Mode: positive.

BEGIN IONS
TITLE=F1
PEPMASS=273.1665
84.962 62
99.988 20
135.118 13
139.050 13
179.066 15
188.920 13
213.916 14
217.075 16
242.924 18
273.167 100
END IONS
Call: No confident formula. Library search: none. RT 2.8 min.

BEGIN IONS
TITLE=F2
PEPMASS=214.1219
84.960 43
105.066 10
118.917 10
131.075 11
144.089 9
157.087 12
158.093 14
185.083 16 C12H11NO+•
186.091 100 C12H12NO+ loss of C2H4
214.123 30 precursor
END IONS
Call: Ion C14H16NO+, likely [M+H]+ of C14H15NO; structure open. This scan alone may not settle the call. RT 2.9 min.

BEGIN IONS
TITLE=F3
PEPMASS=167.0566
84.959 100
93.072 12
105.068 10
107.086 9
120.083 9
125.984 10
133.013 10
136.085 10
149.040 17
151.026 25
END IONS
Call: Ion formula probably C6H15OS2+. Another ion of the same compound would help confirm this. Some main peaks are unassigned, so the spectrum may be mixed. RT 2.9 min.

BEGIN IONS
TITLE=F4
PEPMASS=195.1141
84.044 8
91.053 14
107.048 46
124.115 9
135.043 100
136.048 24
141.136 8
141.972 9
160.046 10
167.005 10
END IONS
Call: Composition C10H15N2O2+; not identified further. This scan alone may not settle the call. RT 2.9 min.

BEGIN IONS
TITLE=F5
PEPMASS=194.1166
95.048 12
107.049 71 C7H7O+ loss of C4H9NO
108.050 7
122.961 11
134.104 8
135.044 100 C8H7O2+ loss of C3H9N
136.047 10
143.056 7
168.923 6
172.946 6
END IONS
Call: Composition C11H16NO2+; not identified further. This scan alone may not settle the call. RT 3.0 min.

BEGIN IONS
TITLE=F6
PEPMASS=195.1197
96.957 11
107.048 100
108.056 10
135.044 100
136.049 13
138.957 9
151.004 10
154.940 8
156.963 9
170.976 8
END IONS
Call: Composition C11H16NO2+; not identified further. The selected precursor is its M+1 isotope peak. RT 3.2 min.

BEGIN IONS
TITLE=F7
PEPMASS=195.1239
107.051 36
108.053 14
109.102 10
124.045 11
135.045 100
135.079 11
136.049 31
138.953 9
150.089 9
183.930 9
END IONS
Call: No confident formula. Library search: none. RT 3.5 min.

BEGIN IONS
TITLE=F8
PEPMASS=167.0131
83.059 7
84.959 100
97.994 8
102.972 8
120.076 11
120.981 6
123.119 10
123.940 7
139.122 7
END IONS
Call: Reads as inorganic or metal-containing ion. RT 3.6 min.

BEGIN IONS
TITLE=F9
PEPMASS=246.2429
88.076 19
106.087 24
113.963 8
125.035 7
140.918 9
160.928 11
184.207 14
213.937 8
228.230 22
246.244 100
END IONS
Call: Composition C14H32NO2+; not identified further. RT 3.6 min.

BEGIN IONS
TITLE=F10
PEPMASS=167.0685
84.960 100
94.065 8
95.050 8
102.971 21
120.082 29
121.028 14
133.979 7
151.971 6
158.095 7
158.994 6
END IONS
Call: Reads as inorganic or metal-containing ion. This scan alone may not settle the call. RT 3.6 min.

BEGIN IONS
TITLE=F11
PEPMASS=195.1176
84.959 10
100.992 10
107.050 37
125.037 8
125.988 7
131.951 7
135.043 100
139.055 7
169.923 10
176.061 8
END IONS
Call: No confident formula. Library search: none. RT 3.7 min.

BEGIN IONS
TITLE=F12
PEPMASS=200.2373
84.961 7
91.053 3
106.995 4
109.066 4
113.993 5
116.143 39 C7H18N+ loss of C6H12
128.950 6
139.967 6
198.134 4
200.237 100 precursor
END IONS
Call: Ion formula probably C13H30N+. RT 3.8 min.

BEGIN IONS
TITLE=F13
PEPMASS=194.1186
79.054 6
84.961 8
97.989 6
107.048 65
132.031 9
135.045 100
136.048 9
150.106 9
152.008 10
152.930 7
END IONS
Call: Composition C11H16NO2+; not identified further. This scan alone may not settle the call. RT 3.9 min.

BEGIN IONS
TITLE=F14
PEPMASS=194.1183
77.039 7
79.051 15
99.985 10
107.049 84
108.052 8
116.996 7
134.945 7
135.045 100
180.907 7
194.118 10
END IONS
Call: Composition C11H16NO2+; not identified further. This scan alone may not settle the call. RT 4.3 min.

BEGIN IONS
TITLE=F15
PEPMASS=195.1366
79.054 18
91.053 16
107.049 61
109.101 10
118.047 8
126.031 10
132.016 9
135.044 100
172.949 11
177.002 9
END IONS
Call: By mass alone: 109.101 C8H13+, 79.054 C6H7+. No confident formula. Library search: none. RT 4.7 min.

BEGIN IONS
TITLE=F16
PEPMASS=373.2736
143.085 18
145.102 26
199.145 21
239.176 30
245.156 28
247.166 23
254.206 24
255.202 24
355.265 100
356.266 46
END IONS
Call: Composition C24H37O3+; not identified further. Some main peaks are unassigned, so the spectrum may be mixed. RT 4.9 min.

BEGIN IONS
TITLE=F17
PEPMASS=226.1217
90.977 9
91.054 100 C7H7+ loss of C8H9NO
92.059 10
92.867 8
97.967 9
101.949 7
112.993 11
131.975 11
139.032 9
212.090 7
END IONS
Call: Composition C15H16NO+; not identified further. This scan alone may not settle the call. RT 4.9 min.

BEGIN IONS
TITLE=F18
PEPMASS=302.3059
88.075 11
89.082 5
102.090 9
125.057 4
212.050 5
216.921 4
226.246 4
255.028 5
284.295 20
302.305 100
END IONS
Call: Composition C18H40NO2+; not identified further. RT 5.1 min.

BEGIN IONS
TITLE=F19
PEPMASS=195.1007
77.039 14 C6H5+ loss of C5H10O3
95.049 100 C6H7O+ loss of C5H8O2
105.046 9
107.050 33 C7H7O+ loss of C4H8O2
121.030 54
133.083 6
134.941 6
135.044 73 C8H7O2+ loss of C3H8O
149.058 26
167.068 13
END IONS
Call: Ion C11H15O3+, likely [M+H]+ of C11H14O3; structure open. This scan alone may not settle the call. RT 5.5 min.

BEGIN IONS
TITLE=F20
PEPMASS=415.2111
107.086 19 C8H11+
119.085 100 C9H11+
120.087 17
134.066 12
135.082 11
142.942 11
206.926 11
210.935 10
218.949 12
340.845 11
END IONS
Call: Ion formula probably C24H31O6+. RT 5.6 min.

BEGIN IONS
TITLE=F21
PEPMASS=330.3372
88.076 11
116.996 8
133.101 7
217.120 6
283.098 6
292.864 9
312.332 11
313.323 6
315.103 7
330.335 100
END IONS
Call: Ion formula probably C20H44NO2+. RT 5.8 min.

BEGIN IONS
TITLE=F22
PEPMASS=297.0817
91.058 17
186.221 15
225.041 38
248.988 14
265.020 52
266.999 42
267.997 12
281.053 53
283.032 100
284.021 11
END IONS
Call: Reads as siloxane background ion. RT 6.0 min.

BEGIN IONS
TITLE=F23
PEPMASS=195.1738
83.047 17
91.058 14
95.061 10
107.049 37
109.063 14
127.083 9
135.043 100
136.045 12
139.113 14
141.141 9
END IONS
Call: Ion formula probably C13H23O+. This scan alone may not settle the call. Some main peaks are unassigned, so the spectrum may be mixed. RT 6.2 min.

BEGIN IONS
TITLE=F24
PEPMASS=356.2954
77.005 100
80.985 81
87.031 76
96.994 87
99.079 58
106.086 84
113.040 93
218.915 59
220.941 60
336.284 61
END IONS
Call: Ion formula probably C24H38NO+. This scan alone may not settle the call. Some main peaks are unassigned, so the spectrum may be mixed. RT 6.2 min.

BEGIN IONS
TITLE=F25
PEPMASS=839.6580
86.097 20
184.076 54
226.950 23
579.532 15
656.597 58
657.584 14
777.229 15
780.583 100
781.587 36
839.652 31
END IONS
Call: Ion formula probably C48H92N2O7P+. This scan alone may not settle the call. RT 6.4 min.

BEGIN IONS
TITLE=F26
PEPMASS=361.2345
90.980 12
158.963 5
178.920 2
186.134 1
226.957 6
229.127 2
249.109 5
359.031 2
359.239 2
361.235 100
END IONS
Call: Ion formula probably C20H34NaO4+. This scan alone may not settle the call. RT 6.4 min.

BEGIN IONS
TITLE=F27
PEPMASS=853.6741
86.095 29
184.071 32
186.074 28 C6H13NNaO4+
204.085 38
226.951 31
670.611 100
671.624 35
794.600 99 C44H86NNaO7P+ loss of C3H9N
795.614 70
853.667 39 precursor
END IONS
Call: Ion C47H95N2NaO7P+, likely [M+Na]+ of C47H95N2O7P; structure open. RT 6.5 min.

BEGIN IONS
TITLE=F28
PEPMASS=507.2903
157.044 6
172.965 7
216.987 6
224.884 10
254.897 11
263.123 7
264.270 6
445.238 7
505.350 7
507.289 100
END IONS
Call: Ion formula probably C26H44NaO8+. This scan alone may not settle the call. RT 6.5 min.

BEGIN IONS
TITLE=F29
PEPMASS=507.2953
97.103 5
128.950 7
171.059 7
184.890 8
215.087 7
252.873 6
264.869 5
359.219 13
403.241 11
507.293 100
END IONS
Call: Ion formula probably C26H44NaO8+. This scan alone may not settle the call. RT 6.5 min.

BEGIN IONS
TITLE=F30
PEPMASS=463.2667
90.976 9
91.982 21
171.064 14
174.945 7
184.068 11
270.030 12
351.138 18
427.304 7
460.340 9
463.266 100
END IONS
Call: Ion formula probably C24H40NaO7+. This scan alone may not settle the call. RT 6.5 min.

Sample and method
Mass spectrometer: maXis
Run type: blank
Method: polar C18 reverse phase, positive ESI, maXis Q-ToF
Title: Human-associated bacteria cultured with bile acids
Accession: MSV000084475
